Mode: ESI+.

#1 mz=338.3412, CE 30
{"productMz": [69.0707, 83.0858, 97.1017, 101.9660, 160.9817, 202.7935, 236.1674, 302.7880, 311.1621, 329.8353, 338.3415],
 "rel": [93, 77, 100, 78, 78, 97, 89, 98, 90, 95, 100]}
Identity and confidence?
Ion formula probably C22H44NO+. This spectrum alone may not be enough to confirm it. Much of the strong signal is not assigned to this ion. tR 1055 s.

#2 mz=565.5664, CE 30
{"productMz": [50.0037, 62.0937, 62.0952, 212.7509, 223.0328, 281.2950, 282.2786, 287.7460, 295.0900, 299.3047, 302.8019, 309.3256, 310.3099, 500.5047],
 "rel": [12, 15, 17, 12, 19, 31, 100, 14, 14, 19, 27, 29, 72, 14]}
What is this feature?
Ion formula probably C36H73N2O2+. This spectrum alone may not be enough to confirm it. tR 1055 s.

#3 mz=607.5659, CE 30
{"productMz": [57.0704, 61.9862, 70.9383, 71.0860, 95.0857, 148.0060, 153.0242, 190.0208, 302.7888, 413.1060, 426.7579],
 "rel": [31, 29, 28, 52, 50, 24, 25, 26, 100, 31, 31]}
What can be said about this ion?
No formula scored well. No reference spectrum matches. tR 1055 s.

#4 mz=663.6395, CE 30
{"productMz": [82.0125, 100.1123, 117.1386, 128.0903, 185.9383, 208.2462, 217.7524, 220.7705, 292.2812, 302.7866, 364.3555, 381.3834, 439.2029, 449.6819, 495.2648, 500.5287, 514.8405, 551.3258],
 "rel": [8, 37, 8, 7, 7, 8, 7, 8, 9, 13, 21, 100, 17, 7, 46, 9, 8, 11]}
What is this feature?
No formula scored well. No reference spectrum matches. The spectrum may be mixed. tR 1055 s.

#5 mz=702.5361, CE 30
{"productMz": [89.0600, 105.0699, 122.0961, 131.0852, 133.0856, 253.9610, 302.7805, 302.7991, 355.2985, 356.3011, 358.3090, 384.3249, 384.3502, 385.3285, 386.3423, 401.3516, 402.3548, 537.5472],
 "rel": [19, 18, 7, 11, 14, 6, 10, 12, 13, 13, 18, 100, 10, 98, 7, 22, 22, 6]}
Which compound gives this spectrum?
No formula scored well. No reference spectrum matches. The spectrum may be mixed. tR 1056 s.

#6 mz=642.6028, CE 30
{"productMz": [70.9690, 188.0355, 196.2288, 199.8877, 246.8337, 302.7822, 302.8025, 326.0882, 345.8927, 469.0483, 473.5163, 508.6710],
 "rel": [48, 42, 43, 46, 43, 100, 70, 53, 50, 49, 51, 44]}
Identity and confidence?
Reads as inorganic or metal-containing ion. tR 1056 s.

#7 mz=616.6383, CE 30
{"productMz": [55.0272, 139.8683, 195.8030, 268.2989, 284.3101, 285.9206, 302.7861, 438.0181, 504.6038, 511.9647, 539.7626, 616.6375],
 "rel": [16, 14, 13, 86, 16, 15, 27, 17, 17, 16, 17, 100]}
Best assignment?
Ion formula probably C42H82NO+. This ion alone may not settle the call. tR 1057 s.

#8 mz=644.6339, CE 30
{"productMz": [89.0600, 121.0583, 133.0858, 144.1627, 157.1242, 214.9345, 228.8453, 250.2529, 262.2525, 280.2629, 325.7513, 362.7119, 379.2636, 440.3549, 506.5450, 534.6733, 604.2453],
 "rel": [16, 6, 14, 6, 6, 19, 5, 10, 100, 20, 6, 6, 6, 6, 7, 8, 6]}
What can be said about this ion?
No formula scored well. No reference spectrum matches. tR 1058 s.

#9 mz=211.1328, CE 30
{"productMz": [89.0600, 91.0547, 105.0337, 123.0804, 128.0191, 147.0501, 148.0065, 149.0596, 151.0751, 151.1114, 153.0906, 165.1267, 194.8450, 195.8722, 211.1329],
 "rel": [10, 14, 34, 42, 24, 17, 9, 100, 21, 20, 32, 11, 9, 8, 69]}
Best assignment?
Ion C12H19O3+, likely [M+H]+ of C12H18O3; structure open. tR 1058 s.
Peak formulas, by exact mass: m/z 91.0547 C7H7+; m/z 105.0337 C7H5O+; m/z 123.0804 C8H11O+ loss of C4H8O2; m/z 149.0596 C9H9O2+ loss of C3H10O; m/z 151.0751 C9H11O2+ loss of C3H8O; m/z 151.1114 C10H15O+ loss of C2H4O2; m/z 153.0906 C9H13O2+ loss of C3H6O; m/z 211.1329 C12H19O3+ precursor

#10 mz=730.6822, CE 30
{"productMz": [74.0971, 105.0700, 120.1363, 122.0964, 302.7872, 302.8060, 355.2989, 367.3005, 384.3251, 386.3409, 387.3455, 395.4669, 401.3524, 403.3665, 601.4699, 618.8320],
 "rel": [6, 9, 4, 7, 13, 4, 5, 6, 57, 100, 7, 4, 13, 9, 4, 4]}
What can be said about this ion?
Ranked ion formulas (unconfirmed): C44H93NO4P+ 0.45. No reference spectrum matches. tR 1059 s.

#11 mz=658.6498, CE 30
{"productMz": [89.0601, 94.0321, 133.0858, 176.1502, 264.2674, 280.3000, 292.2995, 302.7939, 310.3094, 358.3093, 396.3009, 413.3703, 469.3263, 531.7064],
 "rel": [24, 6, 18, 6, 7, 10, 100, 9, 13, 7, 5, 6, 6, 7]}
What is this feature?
Ion formula probably C44H84NO2+. This ion alone may not settle the call. The spectrum may be mixed. tR 1059 s.

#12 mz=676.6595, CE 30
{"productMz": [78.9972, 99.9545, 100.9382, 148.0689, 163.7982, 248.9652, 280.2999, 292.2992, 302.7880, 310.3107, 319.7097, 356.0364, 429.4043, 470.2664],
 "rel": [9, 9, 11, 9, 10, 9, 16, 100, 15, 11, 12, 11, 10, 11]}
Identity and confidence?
Ion formula probably C44H86NO3+. tR 1059 s.

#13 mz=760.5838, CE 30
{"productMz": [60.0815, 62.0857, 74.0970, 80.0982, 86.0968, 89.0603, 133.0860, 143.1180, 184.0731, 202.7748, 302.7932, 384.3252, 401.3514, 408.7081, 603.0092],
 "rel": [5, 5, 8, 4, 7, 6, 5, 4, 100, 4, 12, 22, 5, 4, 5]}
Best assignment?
Ion C42H83NO8P+, likely [M+H]+ of C42H82NO8P; structure open. The spectrum may be mixed. tR 1061 s.
Peak formulas, by exact mass: m/z 60.0815 C3H10N+; m/z 74.0970 C4H12N+; m/z 86.0968 C5H12N+; m/z 184.0731 C5H15NO4P+

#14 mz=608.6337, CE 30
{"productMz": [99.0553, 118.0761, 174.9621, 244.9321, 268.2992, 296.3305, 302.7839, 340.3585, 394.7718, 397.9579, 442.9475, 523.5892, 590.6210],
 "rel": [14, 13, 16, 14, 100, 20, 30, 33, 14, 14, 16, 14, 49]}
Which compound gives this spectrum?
Ion formula probably C40H82NO2+. tR 1061 s.

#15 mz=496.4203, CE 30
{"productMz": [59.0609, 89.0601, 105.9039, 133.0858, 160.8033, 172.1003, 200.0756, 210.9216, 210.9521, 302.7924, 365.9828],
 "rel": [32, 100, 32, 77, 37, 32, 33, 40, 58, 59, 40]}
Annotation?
Ion formula probably C26H58NO7+. Much of the strong signal is not assigned to this ion. tR 1062 s.

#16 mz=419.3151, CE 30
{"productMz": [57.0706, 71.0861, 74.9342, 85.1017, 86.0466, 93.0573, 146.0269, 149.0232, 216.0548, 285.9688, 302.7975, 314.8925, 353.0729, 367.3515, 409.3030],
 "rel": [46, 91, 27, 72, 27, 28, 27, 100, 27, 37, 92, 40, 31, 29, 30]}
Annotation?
Ion C26H43O4+, likely [M+H]+ of C26H42O4; structure open. Much of the strong signal is not assigned to this ion. tR 1062 s.

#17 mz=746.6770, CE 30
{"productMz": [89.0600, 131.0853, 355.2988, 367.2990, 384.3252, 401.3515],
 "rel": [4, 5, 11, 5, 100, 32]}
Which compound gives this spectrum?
Ranked ion formulas (unconfirmed): C44H93NO5P+ 0.31. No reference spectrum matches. tR 1063 s.

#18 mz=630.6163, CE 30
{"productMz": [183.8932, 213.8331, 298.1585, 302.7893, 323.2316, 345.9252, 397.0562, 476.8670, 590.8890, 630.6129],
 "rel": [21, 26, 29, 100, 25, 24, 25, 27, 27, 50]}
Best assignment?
Reads as inorganic or metal-containing ion. tR 1064 s.

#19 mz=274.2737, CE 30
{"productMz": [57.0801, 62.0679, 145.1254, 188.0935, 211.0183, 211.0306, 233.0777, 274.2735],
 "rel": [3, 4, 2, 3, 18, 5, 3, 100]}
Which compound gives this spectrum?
Ion formula probably C16H36NO2+. tR 1065 s.

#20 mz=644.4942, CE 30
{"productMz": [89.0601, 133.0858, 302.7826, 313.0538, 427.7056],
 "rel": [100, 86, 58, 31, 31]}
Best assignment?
[M+NH4]+ of C32H66O11; a weak lead is CCCCCCCCCCCCOCCOCCOCCOCCOCCOCCOCCOCCOCCOCCO or something close to it. Likely class: Organooxygen compounds. tR 1065 s.
Peak formulas, by exact mass: m/z 89.0601 C4H9O2+; m/z 133.0858 C6H13O3+
Candidates for C32H66O11 [M+NH4]+, with the chance of each: CCCCCCCCCCCCOCCOCCOCCOCCOCCOCCOCCOCCOCCOCCO: 0.52; none of these: 0.48

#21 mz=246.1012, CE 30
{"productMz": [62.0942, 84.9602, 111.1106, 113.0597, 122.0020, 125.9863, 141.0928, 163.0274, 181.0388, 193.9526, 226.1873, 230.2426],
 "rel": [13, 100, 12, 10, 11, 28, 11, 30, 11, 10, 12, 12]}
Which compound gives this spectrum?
Probably not a sample metabolite as such: calcium adduct ion, CaC9H20NO4+. tR 1066 s.

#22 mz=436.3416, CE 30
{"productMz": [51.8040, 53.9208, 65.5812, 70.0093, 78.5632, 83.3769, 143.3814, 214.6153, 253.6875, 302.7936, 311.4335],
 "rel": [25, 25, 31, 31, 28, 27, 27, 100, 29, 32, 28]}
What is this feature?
The ion is C26H46NO4+. This ion alone may not settle the call. Much of the strong signal is not assigned to this ion. tR 1067 s.

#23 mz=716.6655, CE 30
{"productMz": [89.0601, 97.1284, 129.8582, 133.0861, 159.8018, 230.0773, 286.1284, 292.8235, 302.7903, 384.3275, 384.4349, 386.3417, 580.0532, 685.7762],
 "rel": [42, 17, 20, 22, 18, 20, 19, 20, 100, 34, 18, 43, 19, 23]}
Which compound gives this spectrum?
No formula scored well. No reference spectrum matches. tR 1067 s.

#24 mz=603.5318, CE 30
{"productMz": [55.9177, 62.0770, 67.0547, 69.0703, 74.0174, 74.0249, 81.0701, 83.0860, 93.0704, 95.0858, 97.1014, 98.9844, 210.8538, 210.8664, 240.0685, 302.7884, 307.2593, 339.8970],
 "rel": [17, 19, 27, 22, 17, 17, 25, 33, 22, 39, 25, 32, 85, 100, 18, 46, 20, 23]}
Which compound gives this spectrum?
No formula scored well. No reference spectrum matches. tR 1069 s.

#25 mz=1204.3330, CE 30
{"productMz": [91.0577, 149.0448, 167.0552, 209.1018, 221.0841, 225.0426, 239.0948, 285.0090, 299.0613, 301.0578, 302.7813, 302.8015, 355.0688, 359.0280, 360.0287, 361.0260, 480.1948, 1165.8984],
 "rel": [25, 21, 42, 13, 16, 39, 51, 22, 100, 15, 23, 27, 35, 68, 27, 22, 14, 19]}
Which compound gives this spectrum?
Reads as siloxane background ion. tR 1071 s.

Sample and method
MS platform: Thermo Q Exactive HF-X Orbitrap
Study design: Hep3B liver cells expressing wild type or I148M mutant PNPLA3 were grown with or without oleic acid to study effects on the cellular lipidome. The design crosses genotype with oleic acid supplementation, with three biological replicates and technical injections each.
Method: data-dependent MS2, positive mode
Run type: pooled QC
Sample metadata: material: Hep3B Cells; chromatography: Reversed phase; Thermo Accucore C30 (150 x 2.1mm,2.6um)
Data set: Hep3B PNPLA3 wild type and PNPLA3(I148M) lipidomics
